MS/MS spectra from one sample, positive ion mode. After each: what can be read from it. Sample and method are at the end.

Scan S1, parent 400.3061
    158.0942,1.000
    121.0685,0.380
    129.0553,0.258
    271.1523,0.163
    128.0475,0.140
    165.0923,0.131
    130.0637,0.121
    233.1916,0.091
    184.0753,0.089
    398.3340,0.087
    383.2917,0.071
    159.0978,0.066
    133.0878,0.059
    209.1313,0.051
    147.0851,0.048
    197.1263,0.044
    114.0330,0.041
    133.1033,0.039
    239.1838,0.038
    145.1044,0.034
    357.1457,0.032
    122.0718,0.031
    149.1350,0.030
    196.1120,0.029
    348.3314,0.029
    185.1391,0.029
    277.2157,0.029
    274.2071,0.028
Ion formula probably C22H42NO5+. The call may need more than this one scan. (p = 0.57). Retention time: 377 s.
Assigned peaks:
- 271.1523: C14H23O5+
- 209.1313: C16H17+
- 165.0923: C10H13O2+
- 129.0553: C6H9O3+
Chance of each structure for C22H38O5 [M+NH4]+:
- Triton X-45(n=4), CC(C)(C)CC(C)(C)c1ccc(OCCOCCOCCOCCO)cc1 22%
- none of these 78%

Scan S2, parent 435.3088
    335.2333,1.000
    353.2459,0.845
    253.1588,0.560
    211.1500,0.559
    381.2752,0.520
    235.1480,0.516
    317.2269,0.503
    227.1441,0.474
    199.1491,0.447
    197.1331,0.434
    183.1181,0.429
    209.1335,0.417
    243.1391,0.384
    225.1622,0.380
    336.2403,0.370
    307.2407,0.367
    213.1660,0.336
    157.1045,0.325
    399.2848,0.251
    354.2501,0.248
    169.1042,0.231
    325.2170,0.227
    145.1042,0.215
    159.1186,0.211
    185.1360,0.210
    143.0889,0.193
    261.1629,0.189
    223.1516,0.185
Ion formula probably C26H43O5+. Retention time: 336 s.

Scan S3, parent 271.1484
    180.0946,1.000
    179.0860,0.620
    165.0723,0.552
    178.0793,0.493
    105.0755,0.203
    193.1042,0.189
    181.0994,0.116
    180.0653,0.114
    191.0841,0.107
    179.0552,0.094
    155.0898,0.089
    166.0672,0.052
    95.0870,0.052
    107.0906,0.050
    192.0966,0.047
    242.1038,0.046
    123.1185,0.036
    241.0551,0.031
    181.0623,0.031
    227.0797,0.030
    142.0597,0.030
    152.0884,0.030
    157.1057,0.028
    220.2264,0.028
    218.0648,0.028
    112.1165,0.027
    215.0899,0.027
Precursor loses C6H6 to 193.1042. Fragments with one fitting formula: 95.0870 C7H11+. Formula candidates: C13H23N2O2S+ 0.08. Retention time: 362 s.

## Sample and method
Source given for the study: animalia
Mass spectrometer: maXis
Preparation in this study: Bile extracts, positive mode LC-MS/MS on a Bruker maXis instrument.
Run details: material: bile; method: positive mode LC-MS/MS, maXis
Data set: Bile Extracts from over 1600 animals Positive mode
